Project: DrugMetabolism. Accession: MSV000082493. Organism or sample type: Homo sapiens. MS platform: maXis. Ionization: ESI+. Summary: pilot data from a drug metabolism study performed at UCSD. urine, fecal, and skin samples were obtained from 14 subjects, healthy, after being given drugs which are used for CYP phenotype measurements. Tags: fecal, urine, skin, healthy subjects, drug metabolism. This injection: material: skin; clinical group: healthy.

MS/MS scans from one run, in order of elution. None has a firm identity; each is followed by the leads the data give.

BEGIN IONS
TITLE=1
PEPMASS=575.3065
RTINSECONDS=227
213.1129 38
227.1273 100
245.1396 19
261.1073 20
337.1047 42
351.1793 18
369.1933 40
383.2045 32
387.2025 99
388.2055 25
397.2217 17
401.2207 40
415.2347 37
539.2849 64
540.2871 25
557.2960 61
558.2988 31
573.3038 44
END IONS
Ion formula probably C28H47O12+.
Fragment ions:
557.2960 = C28H45O11+ (loss of H2O)
539.2849 = C28H43O10+ (loss of 2 H2O)
415.2347 = C21H35O8+
397.2217 = C21H33O7+
387.2025 = C19H31O8+
383.2045 = C20H31O7+
351.1793 = C19H27O6+
245.1396 = C12H21O5+
227.1273 = C12H19O4+
213.1129 = C11H17O4+

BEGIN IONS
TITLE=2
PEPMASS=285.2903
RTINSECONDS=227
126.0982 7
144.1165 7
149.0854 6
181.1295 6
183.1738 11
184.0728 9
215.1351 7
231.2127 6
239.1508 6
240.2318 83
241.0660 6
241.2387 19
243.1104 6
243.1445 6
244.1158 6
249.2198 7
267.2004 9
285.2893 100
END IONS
Ion formula probably C17H37N2O+. Confidence 0.57.
Fragment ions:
285.2893 = precursor
240.2318 = C15H30NO+ (loss of C2H7N)
183.1738 = C12H23O+
Candidates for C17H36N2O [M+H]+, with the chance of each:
N-[2-(dimethylamino)ethyl]tridecanamide, CCCCCCCCCCCCC(=O)NCCN(C)C 0.09
N-[3-(Dimethylamino)propyl]dodecanamide, CCCCCCCCCCCC(=O)NCCCN(C)C 0.09
N-[3-(ethylamino)propyl]dodecanamide, CCCCCCCCCCCC(=O)NCCCNCC 0.04
none of these 0.78

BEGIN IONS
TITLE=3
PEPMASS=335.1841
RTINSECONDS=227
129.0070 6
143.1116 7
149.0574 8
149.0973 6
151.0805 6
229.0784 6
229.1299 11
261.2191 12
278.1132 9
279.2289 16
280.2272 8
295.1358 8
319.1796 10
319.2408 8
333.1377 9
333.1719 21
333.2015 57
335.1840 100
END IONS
Ion formula probably C19H27O5+. The call may need more than this one scan.

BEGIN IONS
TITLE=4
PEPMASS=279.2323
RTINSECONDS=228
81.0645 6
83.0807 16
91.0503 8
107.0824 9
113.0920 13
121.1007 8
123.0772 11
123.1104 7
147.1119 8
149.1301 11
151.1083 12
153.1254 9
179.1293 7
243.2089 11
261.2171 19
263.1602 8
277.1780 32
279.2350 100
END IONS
Precursor loses 2 H2O to 243.2089. No formula scored well. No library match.

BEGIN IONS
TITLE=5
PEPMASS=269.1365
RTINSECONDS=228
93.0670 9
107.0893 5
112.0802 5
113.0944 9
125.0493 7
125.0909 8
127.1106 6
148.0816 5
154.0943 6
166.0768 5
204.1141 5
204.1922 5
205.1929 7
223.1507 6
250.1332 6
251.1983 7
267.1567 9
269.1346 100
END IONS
Ion formula probably C14H21O5+. This scan alone may not settle the call.

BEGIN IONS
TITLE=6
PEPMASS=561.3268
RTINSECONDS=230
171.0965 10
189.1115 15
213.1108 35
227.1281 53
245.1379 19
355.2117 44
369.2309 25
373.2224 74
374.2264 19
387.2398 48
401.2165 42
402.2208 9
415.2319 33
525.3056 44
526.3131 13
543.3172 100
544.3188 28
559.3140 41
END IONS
Ion formula probably C28H49O11+.
Fragment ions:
543.3172 = C28H47O10+ (loss of H2O)
525.3056 = C28H45O9+ (loss of 2 H2O)
415.2319 = C21H35O8+
401.2165 = C20H33O8+
387.2398 = C20H35O7+
373.2224 = C19H33O7+
355.2117 = C19H31O6+
245.1379 = C12H21O5+
227.1281 = C12H19O4+
213.1108 = C11H17O4+
189.1115 = C9H17O4+

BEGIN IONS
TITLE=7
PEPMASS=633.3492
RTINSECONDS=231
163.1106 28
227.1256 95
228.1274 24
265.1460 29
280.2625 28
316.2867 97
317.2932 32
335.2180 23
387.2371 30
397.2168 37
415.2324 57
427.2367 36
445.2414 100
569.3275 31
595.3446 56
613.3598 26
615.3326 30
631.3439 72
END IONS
Precursor loses H2O to 615.3326, CH2O2 + H2O to 569.3275. No formula scored well. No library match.

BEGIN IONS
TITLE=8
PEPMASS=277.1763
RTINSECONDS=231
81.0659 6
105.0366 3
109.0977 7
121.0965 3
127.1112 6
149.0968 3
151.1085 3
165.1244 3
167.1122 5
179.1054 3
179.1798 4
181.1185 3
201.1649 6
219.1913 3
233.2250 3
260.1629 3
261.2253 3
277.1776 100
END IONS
Ion formula probably C15H26NaO3+. This scan alone may not settle the call.

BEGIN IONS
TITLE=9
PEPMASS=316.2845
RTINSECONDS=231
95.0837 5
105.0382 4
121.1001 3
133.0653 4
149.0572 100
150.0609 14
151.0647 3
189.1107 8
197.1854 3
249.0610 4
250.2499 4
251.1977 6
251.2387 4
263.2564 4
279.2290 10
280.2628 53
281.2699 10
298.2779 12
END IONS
Ion formula probably C18H38NO3+. Some main peaks are unassigned, so the spectrum may be mixed.

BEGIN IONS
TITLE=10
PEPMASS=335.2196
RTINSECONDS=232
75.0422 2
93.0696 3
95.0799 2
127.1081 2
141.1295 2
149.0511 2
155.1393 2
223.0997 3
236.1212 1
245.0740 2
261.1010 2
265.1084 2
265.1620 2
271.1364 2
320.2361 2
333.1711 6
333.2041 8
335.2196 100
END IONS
Ion formula probably C20H31O4+. This scan alone may not settle the call.

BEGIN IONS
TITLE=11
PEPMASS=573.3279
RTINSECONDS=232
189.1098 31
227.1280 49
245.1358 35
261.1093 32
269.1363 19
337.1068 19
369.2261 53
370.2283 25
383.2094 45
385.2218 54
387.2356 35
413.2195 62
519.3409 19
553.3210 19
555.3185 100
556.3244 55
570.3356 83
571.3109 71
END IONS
Precursor loses H2O to 555.3185, HF to 553.3210. No formula scored well. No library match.

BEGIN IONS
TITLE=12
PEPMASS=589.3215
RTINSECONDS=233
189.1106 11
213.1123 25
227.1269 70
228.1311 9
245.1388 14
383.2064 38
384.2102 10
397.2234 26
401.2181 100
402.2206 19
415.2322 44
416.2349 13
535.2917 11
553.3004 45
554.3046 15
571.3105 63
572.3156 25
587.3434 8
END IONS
Ion formula probably C29H49O12+.
Fragment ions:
571.3105 = C29H47O11+ (loss of H2O)
553.3004 = C29H45O10+ (loss of 2 H2O)
535.2917 = C29H43O9+ (loss of 3 H2O)
415.2322 = C21H35O8+
401.2181 = C20H33O8+
397.2234 = C21H33O7+
383.2064 = C20H31O7+
245.1388 = C12H21O5+
227.1269 = C12H19O4+
213.1123 = C11H17O4+
189.1106 = C9H17O4+

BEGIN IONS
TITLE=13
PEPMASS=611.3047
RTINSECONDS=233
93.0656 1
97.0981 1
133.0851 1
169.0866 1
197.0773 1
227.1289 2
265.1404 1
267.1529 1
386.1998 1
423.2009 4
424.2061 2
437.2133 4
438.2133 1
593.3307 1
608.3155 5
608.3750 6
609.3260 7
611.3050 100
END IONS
Composition C29H48NaO12+; not identified further. This ion alone may not settle the call.

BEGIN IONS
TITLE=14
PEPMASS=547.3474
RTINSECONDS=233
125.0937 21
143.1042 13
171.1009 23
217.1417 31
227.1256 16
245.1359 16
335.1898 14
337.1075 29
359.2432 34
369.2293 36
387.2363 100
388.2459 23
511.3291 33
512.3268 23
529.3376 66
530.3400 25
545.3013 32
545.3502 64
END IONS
Ion formula probably C28H51O10+.
Fragment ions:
529.3376 = C28H49O9+ (loss of H2O)
511.3291 = C28H47O8+ (loss of 2 H2O)
387.2363 = C20H35O7+
369.2293 = C20H33O6+
359.2432 = C19H35O6+
245.1359 = C12H21O5+
227.1256 = C12H19O4+
217.1417 = C11H21O4+
171.1009 = C9H15O3+

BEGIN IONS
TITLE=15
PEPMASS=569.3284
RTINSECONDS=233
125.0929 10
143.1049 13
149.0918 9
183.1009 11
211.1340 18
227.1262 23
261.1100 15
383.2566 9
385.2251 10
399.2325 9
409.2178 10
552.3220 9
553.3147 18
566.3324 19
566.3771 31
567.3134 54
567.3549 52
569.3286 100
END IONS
Ion formula probably C28H50NaO10+. This ion alone may not settle the call.

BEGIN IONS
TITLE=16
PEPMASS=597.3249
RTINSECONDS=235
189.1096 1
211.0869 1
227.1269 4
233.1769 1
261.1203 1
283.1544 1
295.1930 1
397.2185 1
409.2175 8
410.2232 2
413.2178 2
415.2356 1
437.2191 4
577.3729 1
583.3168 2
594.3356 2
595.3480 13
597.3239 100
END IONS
Composition C29H50NaO11+; not identified further. This scan alone may not settle the call.

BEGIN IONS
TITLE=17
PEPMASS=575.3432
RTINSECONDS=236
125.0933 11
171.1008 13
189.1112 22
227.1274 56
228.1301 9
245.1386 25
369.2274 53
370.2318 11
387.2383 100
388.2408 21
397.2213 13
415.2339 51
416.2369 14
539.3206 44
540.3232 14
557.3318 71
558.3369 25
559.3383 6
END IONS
Ion formula probably C29H51O11+.
Fragment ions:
557.3318 = C29H49O10+ (loss of H2O)
539.3206 = C29H47O9+ (loss of 2 H2O)
415.2339 = C21H35O8+
397.2213 = C21H33O7+
387.2383 = C20H35O7+
369.2274 = C20H33O6+
245.1386 = C12H21O5+
227.1274 = C12H19O4+
189.1112 = C9H17O4+
171.1008 = C9H15O3+

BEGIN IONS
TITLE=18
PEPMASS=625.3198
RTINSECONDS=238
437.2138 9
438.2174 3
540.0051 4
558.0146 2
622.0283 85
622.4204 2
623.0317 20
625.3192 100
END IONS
Composition C30H50NaO12+; not identified further. This ion alone may not settle the call. Some main peaks are unassigned, so the spectrum may be mixed.

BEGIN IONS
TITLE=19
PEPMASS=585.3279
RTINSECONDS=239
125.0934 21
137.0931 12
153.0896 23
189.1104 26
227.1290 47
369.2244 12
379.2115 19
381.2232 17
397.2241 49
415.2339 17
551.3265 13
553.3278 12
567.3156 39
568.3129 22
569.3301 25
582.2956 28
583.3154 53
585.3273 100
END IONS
Composition C30H49O11+; not identified further. This ion alone may not settle the call.

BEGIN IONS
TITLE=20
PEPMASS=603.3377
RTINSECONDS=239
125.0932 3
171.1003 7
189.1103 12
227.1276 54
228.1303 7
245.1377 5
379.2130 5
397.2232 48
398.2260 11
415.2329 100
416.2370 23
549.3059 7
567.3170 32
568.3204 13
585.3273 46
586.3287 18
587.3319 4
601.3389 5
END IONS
Ion formula probably C30H51O12+.
Fragment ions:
585.3273 = C30H49O11+ (loss of H2O)
567.3170 = C30H47O10+ (loss of 2 H2O)
549.3059 = C30H45O9+ (loss of 3 H2O)
415.2329 = C21H35O8+
397.2232 = C21H33O7+
379.2130 = C21H31O6+
245.1377 = C12H21O5+
227.1276 = C12H19O4+
189.1103 = C9H17O4+
171.1003 = C9H15O3+

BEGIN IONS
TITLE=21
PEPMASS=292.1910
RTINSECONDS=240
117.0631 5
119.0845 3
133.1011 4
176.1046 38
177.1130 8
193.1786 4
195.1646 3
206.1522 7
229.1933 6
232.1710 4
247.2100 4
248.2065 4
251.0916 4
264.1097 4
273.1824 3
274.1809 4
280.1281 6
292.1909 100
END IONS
C17H26NO3+; most likely C17H25NO3 as [M+H]+. No structure assigned. Confidence 0.74.
Fragment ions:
292.1909 = precursor
274.1809 = C17H24NO2+ (loss of H2O)
232.1710 = C15H22NO+ (loss of C2H4O2)
206.1522 = C13H20NO+ (loss of C4H6O2)
176.1046 = C11H14NO+
133.1011 = C10H13+
119.0845 = C9H11+

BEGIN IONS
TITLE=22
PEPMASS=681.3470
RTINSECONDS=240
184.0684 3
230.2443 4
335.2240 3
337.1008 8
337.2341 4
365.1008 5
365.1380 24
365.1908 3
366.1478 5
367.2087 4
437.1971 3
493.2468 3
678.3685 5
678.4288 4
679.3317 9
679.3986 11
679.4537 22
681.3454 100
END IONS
Ion formula probably C33H54NaO13+. This ion alone may not settle the call.

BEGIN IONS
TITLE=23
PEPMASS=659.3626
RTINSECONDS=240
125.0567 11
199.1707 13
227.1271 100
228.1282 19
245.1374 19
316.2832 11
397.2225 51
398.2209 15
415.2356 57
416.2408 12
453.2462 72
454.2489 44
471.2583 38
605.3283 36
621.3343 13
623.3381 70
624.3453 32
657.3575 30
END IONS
Ion formula probably C33H55O13+. Confidence 0.72.
Fragment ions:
623.3381 = C33H51O11+ (loss of 2 H2O)
605.3283 = C33H49O10+ (loss of 3 H2O)
471.2583 = C24H39O9+
453.2462 = C24H37O8+
397.2225 = C21H33O7+
245.1374 = C12H21O5+
227.1271 = C12H19O4+

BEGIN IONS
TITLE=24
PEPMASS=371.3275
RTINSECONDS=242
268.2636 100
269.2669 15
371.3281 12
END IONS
Ion formula probably C21H43N2O3+. Confidence 0.77.
Fragment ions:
371.3281 = precursor
268.2636 = C17H34NO+

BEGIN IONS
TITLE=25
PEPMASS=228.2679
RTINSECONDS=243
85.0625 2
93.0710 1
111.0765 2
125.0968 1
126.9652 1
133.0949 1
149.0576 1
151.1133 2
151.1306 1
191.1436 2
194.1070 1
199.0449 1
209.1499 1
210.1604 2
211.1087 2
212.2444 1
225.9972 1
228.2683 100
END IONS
Ion formula probably C15H34N+. This scan alone may not settle the call.
